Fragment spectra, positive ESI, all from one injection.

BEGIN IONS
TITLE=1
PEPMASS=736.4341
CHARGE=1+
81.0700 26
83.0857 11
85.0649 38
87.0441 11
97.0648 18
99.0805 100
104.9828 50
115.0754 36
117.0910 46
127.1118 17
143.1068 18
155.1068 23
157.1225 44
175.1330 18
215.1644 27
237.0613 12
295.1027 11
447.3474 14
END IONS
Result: Low-mass fragments fit 157.1225 C9H17O2+, 155.1068 C9H15O2+, 143.1068 C8H15O2+, 127.1118 C8H15O+, 117.0910 C6H13O2+, 115.0754 C6H11O2+, 99.0805 C6H11O+, 97.0648 C6H9O+, 87.0441 C4H7O2+, 85.0649 C5H9O+, 83.0857 C6H11+, 81.0700 C6H9+. No confident formula. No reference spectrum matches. RT = 606 s

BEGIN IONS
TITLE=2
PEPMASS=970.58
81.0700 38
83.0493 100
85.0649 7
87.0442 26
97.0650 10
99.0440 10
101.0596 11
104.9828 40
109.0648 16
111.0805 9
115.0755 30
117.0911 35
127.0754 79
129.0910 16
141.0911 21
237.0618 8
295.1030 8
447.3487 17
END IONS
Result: Low-mass fragments fit 141.0911 C8H13O2+, 129.0910 C7H13O2+, 127.0754 C7H11O2+, 117.0911 C6H13O2+, 115.0755 C6H11O2+, 111.0805 C7H11O+, 109.0648 C7H9O+, 101.0596 C5H9O2+, 99.0440 C5H7O2+, 97.0650 C6H9O+, 87.0442 C4H7O2+, 85.0649 C5H9O+, 83.0493 C5H7O+, 81.0700 C6H9+. No confident formula. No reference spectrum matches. RT = 607 s

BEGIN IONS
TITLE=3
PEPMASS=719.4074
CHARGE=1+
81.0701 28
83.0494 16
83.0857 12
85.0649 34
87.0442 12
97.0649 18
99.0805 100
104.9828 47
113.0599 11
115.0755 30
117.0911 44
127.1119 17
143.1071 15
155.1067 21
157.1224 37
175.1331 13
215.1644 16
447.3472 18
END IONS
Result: Low-mass fragments fit 157.1224 C9H17O2+, 155.1067 C9H15O2+, 143.1071 C8H15O2+, 127.1119 C8H15O+, 117.0911 C6H13O2+, 115.0755 C6H11O2+, 113.0599 C6H9O2+, 99.0805 C6H11O+, 97.0649 C6H9O+, 87.0442 C4H7O2+, 85.0649 C5H9O+, 83.0857 C6H11+, 83.0494 C5H7O+, 81.0701 C6H9+. No confident formula. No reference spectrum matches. RT = 608 s

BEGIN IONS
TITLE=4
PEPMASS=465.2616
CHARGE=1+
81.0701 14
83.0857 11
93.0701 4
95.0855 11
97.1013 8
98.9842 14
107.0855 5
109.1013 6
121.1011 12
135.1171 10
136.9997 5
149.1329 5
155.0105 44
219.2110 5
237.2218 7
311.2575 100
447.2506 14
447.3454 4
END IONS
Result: Low-mass fragments fit 149.1329 C11H17+, 135.1171 C10H15+, 121.1011 C9H13+, 109.1013 C8H13+, 107.0855 C8H11+, 97.1013 C7H13+, 95.0855 C7H11+, 83.0857 C6H11+, 81.0701 C6H9+. No confident formula. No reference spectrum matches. RT = 610 s

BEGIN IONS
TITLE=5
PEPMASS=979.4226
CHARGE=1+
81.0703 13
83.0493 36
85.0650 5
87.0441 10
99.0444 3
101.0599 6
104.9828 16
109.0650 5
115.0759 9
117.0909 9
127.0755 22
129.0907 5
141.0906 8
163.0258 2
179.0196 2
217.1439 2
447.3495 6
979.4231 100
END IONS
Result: Low-mass fragments fit 127.0755 C7H11O2+, 117.0909 C6H13O2+, 115.0759 C6H11O2+, 109.0650 C7H9O+, 101.0599 C5H9O2+, 99.0444 C5H7O2+, 87.0441 C4H7O2+, 85.0650 C5H9O+, 83.0493 C5H7O+, 81.0703 C6H9+. No confident formula. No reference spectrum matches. RT = 612 s

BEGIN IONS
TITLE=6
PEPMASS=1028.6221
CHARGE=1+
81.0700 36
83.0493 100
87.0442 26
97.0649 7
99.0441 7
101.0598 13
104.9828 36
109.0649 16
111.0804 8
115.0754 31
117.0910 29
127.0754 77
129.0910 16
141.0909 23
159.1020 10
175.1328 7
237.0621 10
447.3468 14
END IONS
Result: Low-mass fragments fit 159.1020 C8H15O3+, 129.0910 C7H13O2+, 127.0754 C7H11O2+, 117.0910 C6H13O2+, 115.0754 C6H11O2+, 109.0649 C7H9O+, 101.0598 C5H9O2+, 99.0441 C5H7O2+, 97.0649 C6H9O+, 87.0442 C4H7O2+, 83.0493 C5H7O+, 81.0700 C6H9+. No confident formula. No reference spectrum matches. RT = 612 s

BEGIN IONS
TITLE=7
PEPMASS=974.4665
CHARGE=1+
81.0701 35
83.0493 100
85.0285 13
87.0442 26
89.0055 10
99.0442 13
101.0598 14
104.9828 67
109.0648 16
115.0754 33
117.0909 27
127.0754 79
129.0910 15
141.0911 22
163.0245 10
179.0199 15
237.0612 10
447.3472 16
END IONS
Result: Low-mass fragments fit 141.0911 C8H13O2+, 129.0910 C7H13O2+, 127.0754 C7H11O2+, 115.0754 C6H11O2+, 109.0648 C7H9O+, 101.0598 C5H9O2+, 99.0442 C5H7O2+, 87.0442 C4H7O2+, 85.0285 C4H5O2+, 83.0493 C5H7O+, 81.0701 C6H9+. No confident formula. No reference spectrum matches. RT = 613 s

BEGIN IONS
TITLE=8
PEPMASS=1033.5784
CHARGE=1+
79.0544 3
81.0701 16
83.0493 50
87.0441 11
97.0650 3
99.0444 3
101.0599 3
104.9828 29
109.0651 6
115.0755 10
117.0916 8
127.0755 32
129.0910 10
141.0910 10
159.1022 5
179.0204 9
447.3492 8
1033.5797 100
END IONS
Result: Low-mass fragments fit 159.1022 C8H15O3+, 141.0910 C8H13O2+, 129.0910 C7H13O2+, 127.0755 C7H11O2+, 117.0916 C6H13O2+, 115.0755 C6H11O2+, 109.0651 C7H9O+, 101.0599 C5H9O2+, 99.0444 C5H7O2+, 97.0650 C6H9O+, 87.0441 C4H7O2+, 83.0493 C5H7O+, 81.0701 C6H9+, 79.0544 C6H7+. No confident formula. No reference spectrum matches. RT = 614 s

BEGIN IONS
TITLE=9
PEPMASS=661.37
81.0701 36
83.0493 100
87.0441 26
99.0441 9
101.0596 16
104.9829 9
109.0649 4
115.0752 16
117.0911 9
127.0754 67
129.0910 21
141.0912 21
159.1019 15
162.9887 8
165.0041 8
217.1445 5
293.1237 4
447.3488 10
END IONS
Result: Low-mass fragments fit 159.1019 C8H15O3+, 141.0912 C8H13O2+, 129.0910 C7H13O2+, 127.0754 C7H11O2+, 117.0911 C6H13O2+, 99.0441 C5H7O2+, 87.0441 C4H7O2+, 83.0493 C5H7O+, 81.0701 C6H9+. No confident formula. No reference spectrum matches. RT = 617 s

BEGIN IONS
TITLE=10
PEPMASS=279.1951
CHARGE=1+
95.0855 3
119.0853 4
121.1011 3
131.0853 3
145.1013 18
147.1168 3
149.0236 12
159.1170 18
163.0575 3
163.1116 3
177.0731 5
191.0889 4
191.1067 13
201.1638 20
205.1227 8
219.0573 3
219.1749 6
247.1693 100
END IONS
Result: Low-mass fragments fit 159.1170 C12H15+, 145.1013 C11H13+. No confident formula. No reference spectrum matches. RT = 620 s

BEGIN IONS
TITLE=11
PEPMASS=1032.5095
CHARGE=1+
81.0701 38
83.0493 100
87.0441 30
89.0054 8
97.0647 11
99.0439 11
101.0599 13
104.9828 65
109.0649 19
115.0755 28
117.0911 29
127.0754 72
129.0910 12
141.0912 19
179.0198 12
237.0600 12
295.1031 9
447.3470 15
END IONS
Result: Low-mass fragments fit 141.0912 C8H13O2+, 129.0910 C7H13O2+, 127.0754 C7H11O2+, 117.0911 C6H13O2+, 115.0755 C6H11O2+, 109.0649 C7H9O+, 101.0599 C5H9O2+, 87.0441 C4H7O2+, 83.0493 C5H7O+, 81.0701 C6H9+. No confident formula. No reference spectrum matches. RT = 622 s

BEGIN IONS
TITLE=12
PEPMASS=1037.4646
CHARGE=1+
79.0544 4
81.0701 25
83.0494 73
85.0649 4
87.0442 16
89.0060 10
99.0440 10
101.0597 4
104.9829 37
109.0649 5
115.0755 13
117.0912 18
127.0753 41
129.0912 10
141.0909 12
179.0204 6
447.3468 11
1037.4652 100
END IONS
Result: Low-mass fragments fit 129.0912 C7H13O2+, 127.0753 C7H11O2+, 117.0912 C6H13O2+, 115.0755 C6H11O2+, 109.0649 C7H9O+, 101.0597 C5H9O2+, 99.0440 C5H7O2+, 87.0442 C4H7O2+, 85.0649 C5H9O+, 83.0494 C5H7O+, 81.0701 C6H9+. No confident formula. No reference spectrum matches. RT = 622 s

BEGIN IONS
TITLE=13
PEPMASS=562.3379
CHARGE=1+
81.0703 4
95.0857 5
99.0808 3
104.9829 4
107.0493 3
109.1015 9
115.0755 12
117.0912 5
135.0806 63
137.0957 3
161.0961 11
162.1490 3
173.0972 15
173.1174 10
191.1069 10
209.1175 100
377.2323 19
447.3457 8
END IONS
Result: Low-mass fragments fit 173.1174 C9H17O3+, 135.0806 C9H11O+, 117.0912 C6H13O2+, 115.0755 C6H11O2+, 109.1015 C8H13+. No confident formula. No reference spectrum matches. RT = 622 s

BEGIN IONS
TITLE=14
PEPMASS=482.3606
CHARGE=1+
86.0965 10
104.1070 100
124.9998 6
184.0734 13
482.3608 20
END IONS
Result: Low-mass fragments fit 104.1070 C5H14NO+, 86.0965 C5H12N+. Possible markers: 104.1070 (choline). No confident formula. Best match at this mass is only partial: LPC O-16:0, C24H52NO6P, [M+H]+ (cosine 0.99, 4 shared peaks). RT = 623 s

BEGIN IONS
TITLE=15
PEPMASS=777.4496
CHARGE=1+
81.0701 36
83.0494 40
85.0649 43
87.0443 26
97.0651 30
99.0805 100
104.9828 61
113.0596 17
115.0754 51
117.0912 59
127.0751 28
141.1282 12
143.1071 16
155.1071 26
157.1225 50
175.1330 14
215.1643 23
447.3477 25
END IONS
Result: Low-mass fragments fit 157.1225 C9H17O2+, 155.1071 C9H15O2+, 143.1071 C8H15O2+, 141.1282 C9H17O+, 117.0912 C6H13O2+, 115.0754 C6H11O2+, 99.0805 C6H11O+, 97.0651 C6H9O+, 87.0443 C4H7O2+, 85.0649 C5H9O+, 83.0494 C5H7O+, 81.0701 C6H9+. No confident formula. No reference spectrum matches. RT = 624 s

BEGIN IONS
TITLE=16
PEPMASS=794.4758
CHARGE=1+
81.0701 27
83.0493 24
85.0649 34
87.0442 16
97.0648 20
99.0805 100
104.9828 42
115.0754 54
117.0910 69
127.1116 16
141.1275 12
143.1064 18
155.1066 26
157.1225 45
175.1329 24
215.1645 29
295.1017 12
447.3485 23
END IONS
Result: Low-mass fragments fit 157.1225 C9H17O2+, 155.1066 C9H15O2+, 141.1275 C9H17O+, 117.0910 C6H13O2+, 115.0754 C6H11O2+, 99.0805 C6H11O+, 97.0648 C6H9O+, 87.0442 C4H7O2+, 85.0649 C5H9O+, 83.0493 C5H7O+, 81.0701 C6H9+. No confident formula. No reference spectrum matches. RT = 625 s

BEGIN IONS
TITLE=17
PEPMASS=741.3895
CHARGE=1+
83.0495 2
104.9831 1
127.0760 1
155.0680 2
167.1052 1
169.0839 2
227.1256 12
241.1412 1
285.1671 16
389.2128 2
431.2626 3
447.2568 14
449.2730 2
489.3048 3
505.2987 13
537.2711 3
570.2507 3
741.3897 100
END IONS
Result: Low-mass fragments fit 127.0760 C7H11O2+, 83.0495 C5H7O+. No confident formula. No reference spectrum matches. RT = 626 s

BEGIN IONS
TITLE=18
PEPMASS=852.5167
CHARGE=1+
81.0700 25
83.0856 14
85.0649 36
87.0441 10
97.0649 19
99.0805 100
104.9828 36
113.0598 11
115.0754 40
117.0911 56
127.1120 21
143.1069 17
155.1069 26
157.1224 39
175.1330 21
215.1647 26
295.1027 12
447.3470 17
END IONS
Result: Low-mass fragments fit 157.1224 C9H17O2+, 155.1069 C9H15O2+, 143.1069 C8H15O2+, 127.1120 C8H15O+, 117.0911 C6H13O2+, 115.0754 C6H11O2+, 113.0598 C6H9O2+, 99.0805 C6H11O+, 97.0649 C6H9O+, 87.0441 C4H7O2+, 85.0649 C5H9O+, 83.0856 C6H11+, 81.0700 C6H9+. No confident formula. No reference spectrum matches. RT = 634 s

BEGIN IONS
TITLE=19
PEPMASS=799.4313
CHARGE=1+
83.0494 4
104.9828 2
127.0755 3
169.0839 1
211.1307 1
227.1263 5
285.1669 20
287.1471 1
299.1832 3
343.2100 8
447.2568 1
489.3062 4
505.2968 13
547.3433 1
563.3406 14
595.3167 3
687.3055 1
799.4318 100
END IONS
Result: Low-mass fragments fit 127.0755 C7H11O2+, 83.0494 C5H7O+. No confident formula. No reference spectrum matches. RT = 635 s

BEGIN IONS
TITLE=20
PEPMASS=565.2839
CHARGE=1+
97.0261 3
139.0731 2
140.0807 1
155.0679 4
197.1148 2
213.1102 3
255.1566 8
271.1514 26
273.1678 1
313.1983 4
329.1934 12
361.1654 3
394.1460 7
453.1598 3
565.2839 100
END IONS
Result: No confident formula. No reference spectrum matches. RT = 636 s

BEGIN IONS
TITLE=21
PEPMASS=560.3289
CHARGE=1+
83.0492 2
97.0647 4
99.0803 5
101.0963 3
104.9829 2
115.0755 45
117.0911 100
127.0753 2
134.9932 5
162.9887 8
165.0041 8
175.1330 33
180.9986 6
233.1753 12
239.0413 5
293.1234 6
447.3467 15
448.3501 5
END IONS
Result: Low-mass fragments fit 117.0911 C6H13O2+, 115.0755 C6H11O2+. No confident formula. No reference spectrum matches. RT = 636 s

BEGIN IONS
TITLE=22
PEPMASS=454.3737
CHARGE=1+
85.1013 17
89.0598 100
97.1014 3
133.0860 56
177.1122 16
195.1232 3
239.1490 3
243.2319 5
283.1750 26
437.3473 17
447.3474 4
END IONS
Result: Low-mass fragments fit 133.0860 C6H13O3+, 89.0598 C4H9O2+, 85.1013 C6H13+. Possible markers: 133.0860 (polyethylene glycol unit), 89.0598 (polyethylene glycol unit). No confident formula. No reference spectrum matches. RT = 637 s

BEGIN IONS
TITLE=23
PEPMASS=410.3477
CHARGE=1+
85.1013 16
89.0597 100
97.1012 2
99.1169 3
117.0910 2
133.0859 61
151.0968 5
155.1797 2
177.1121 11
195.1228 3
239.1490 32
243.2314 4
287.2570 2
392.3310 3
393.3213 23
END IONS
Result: Low-mass fragments fit 133.0859 C6H13O3+, 89.0597 C4H9O2+, 85.1013 C6H13+. Possible markers: 133.0859 (polyethylene glycol unit), 89.0597 (polyethylene glycol unit). No confident formula. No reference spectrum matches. RT = 637 s

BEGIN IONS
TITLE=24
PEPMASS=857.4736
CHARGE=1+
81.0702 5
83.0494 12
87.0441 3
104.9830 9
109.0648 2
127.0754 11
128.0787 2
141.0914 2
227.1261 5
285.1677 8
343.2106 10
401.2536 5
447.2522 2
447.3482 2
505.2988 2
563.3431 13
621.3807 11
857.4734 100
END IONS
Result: Low-mass fragments fit 141.0914 C8H13O2+, 127.0754 C7H11O2+, 109.0648 C7H9O+, 87.0441 C4H7O2+, 83.0494 C5H7O+, 81.0702 C6H9+. No confident formula. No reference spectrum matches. RT = 639 s

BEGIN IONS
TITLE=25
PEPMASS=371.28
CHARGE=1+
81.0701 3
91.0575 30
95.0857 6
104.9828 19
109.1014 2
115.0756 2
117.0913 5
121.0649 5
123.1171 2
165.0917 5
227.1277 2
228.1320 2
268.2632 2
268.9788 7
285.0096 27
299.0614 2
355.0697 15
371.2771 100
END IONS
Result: Low-mass fragments fit 165.0917 C10H13O2+, 123.1171 C9H15+, 121.0649 C8H9O+, 117.0913 C6H13O2+, 115.0756 C6H11O2+, 109.1014 C8H13+, 95.0857 C7H11+, 81.0701 C6H9+. No confident formula. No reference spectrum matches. RT = 640 s

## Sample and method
Source given for the study: environmental samples
Acquired on: Q Exactive
Preparation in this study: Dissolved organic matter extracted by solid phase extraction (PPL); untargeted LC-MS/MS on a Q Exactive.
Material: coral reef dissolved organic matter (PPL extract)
Extract: solid phase extraction PPL
Setting: coral reef incubation experiment
Study: Coral reef DOM - REACTOME Hawaii 2017
